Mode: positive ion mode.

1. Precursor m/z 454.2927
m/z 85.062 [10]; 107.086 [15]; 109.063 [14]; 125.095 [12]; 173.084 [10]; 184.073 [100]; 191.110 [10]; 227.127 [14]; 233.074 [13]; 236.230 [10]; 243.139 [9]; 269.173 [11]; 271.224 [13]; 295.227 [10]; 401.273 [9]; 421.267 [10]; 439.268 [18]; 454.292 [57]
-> Fragments with one fitting formula: 107.086 C8H11+. Formula: undetermined. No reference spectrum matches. Retention time: 299 s.

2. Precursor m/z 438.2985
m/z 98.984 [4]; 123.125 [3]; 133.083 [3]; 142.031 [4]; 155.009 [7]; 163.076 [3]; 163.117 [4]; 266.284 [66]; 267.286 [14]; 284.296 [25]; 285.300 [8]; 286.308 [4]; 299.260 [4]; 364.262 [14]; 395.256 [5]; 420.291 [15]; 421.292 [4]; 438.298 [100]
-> Tentative formulas, best first: C28H40NO3+ (score 0.69, explains 52%); C23H40N3O5+ (score 0.09, explains 53%). If right, neutral C28H39NO3, [M+H]+. Under C28H40NO3+: fragments: 420.291 C28H38NO2+, 395.256 C26H35O3+, 364.262 C25H34NO+, 163.076 C10H11O2+. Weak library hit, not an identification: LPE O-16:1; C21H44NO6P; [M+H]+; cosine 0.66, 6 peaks. Retention time: 368 s.

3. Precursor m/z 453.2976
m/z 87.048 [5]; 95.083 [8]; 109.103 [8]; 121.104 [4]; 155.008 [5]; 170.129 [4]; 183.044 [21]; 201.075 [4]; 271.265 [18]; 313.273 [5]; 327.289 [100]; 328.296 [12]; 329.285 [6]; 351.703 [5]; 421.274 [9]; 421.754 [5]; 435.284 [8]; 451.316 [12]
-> Tentative formulas, best first: C24H41N2O6+ (score 0.52, explains 59%); C27H42NaO4+ (score 0.13, explains 62%). If right, neutral C24H40N2O6, [M+H]+. Under C24H41N2O6+: fragments: 435.284 C24H39N2O5+, 329.285 C23H37O+, 327.289 C20H39O3+, 313.273 C19H37O3+, 271.265 C17H35O2+, 201.075 C9H13O5+, 183.044 C12H7O2+, 155.008 C5H3N2O4+. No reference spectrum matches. Retention time: 456 s.

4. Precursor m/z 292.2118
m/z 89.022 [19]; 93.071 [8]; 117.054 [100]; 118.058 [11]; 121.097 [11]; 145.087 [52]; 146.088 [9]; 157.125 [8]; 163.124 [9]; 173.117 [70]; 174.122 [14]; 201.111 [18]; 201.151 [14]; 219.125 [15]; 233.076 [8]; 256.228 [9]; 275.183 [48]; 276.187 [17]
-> Best ion formula, uncertain: C14H30NO5+. (p = 0.81). Retention time: 365 s.
Peak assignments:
- 93.071 = C7H9+
- 117.054 = C5H9O3+
- 145.087 = C7H13O3+
- 173.117 = C9H17O3+
- 201.151 = C14H19N+•

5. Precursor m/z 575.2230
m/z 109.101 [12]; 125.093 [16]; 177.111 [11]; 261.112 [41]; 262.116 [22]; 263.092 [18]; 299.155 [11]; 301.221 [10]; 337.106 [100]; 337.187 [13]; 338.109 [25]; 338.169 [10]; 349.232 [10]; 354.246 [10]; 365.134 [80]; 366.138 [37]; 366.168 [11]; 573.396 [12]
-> Fragments with one fitting formula: 109.101 C8H13+. Tentative formulas, best first: C26H36N2NaO11+ (score 0.12, explains 89%). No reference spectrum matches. Retention time: 477 s.

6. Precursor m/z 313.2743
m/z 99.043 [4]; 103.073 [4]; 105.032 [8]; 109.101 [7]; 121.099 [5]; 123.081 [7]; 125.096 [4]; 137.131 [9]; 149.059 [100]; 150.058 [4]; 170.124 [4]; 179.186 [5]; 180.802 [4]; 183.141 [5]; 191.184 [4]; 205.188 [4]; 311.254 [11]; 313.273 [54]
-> Best ion formula, uncertain: C19H37O3+. Another ion of the same compound would help confirm this. Retention time: 429 s.

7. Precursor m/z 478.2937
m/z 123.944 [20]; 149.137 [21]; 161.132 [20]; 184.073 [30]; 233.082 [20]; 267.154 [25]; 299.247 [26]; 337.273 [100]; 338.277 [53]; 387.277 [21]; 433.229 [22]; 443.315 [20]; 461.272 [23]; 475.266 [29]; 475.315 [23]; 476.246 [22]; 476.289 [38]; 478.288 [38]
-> Best ion formula, uncertain: C23H45NO7P+. Retention time: 350 s.

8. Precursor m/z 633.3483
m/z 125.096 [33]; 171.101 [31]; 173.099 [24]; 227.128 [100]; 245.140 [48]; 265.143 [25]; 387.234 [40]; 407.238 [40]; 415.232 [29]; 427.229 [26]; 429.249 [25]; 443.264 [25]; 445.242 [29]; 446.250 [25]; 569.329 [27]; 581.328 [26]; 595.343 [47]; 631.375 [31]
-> Neutral losses: CH2O2 + H2O to 569.329. Formula: undetermined. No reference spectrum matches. Retention time: 307 s.

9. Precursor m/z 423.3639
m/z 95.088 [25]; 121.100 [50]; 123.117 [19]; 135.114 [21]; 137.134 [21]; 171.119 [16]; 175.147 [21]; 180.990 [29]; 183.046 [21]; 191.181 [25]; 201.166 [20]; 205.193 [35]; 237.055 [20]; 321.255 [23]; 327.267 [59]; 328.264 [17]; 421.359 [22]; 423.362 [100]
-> Best ion formula, uncertain: C30H47O+. A better scan would help confirm this. Some main peaks are unassigned, so the spectrum may be mixed. Retention time: 509 s.

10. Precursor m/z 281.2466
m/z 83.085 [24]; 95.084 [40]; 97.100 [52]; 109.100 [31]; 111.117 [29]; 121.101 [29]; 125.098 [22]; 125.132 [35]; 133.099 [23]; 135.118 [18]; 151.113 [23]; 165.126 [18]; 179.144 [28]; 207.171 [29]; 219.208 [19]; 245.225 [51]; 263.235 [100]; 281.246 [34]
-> Composition C18H33O2+; not identified further. A better scan would help confirm this. Retention time: 373 s.

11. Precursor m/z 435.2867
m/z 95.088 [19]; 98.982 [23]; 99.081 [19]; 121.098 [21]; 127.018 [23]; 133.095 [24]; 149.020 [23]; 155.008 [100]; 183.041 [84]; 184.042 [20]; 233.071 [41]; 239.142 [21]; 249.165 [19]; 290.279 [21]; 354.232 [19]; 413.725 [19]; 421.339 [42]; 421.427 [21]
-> Fragments with one fitting formula: 99.081 C6H11O+. Formula: undetermined. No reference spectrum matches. Retention time: 458 s.

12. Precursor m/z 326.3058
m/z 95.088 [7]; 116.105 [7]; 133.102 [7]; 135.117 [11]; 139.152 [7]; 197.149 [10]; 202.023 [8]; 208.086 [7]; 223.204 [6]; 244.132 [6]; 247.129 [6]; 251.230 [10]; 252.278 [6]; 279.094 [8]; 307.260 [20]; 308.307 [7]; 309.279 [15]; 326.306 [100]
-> Best ion formula, uncertain: C20H40NO2+. Retention time: 423 s.

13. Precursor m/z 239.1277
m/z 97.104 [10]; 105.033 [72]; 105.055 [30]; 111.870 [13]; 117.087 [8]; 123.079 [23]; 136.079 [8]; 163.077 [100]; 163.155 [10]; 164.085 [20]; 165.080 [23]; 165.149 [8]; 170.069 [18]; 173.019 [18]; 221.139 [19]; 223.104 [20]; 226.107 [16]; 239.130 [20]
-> Best ion formula, uncertain: C13H19O4+. This spectrum alone may not be enough to confirm it. Some main peaks are unassigned, so the spectrum may be mixed. Retention time: 518 s.

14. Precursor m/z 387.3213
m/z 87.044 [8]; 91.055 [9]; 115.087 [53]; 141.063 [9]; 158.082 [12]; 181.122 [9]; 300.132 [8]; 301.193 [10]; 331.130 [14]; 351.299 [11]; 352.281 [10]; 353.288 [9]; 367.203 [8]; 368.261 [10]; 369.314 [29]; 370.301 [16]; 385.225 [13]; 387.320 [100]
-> Neutral losses: 2 H2O to 351.299. Fragments with one fitting formula: 158.082 C7H12NO3+, 115.087 C5H11N2O+, 91.055 C7H7+, 87.044 C4H7O2+. Formula: undetermined. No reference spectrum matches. Retention time: 312 s.

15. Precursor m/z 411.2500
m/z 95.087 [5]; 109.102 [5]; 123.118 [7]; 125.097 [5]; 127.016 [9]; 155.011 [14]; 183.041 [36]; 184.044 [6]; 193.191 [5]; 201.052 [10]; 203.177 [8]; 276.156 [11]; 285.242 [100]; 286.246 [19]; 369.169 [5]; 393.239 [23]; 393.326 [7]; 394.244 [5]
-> Tentatively the lipid LPA 16:0 (C19H39O7P, [M+H]+). (p = 0.56). Retention time: 373 s.
Peak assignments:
- 109.102 = C8H13+
- 125.097 = C8H13O+
- 127.016 = C2H8O4P+
- 155.011 = C3H8O5P+
- 183.041 = C5H12O5P+
- 201.052 = C5H14O6P+
- 285.242 = C17H33O3+
- 393.239 = C19H38O6P+ loss of H2O

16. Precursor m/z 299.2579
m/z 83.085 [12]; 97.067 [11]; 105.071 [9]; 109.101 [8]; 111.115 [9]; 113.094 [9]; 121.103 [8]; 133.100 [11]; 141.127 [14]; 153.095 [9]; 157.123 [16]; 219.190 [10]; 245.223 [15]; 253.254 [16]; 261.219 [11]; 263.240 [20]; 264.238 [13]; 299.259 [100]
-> Best ion formula, uncertain: C18H35O3+. Retention time: 403 s.

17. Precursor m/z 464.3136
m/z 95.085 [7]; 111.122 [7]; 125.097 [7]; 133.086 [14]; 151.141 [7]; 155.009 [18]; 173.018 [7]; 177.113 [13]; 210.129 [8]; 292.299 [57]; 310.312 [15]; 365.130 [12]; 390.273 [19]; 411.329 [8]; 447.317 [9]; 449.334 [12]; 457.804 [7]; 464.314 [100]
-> Fragments with one fitting formula: 133.086 C6H13O3+, 125.097 C8H13O+. Tentative formulas, best first: C25H42N3O5+ (score 0.38, explains 51%). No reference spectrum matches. Retention time: 377 s.

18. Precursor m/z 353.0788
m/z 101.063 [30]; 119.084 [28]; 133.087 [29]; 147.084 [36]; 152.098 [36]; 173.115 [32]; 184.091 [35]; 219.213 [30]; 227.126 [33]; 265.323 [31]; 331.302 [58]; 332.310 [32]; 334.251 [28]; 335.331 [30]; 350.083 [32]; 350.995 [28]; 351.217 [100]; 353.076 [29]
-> Fragments with one fitting formula: 133.087 C6H13O3+. Formula: undetermined. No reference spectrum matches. Retention time: 477 s.

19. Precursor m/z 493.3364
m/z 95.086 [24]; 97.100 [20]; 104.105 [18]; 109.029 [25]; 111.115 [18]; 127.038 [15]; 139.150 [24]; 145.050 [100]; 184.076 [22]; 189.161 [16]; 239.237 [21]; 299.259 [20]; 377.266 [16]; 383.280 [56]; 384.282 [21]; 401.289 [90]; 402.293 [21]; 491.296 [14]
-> Fragments with one fitting formula: 95.086 C7H11+. Formula: undetermined. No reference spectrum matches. Retention time: 352 s.

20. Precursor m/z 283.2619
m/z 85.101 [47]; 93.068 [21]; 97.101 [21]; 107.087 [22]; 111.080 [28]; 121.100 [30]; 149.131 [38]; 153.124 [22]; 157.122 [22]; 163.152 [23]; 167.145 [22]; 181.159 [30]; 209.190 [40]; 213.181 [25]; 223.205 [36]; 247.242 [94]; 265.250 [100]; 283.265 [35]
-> Best ion formula, uncertain: C18H35O2+. A better scan would help confirm this. Retention time: 468 s.

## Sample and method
Sample origin: Homo sapiens
MS platform: maXis
Preparation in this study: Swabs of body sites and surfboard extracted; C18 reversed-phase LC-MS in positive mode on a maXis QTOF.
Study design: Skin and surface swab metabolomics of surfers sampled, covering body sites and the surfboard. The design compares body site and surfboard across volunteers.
Material: skin swab: Mouth
Method: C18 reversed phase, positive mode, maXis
Dataset: Surferbiome Ireland
Accession: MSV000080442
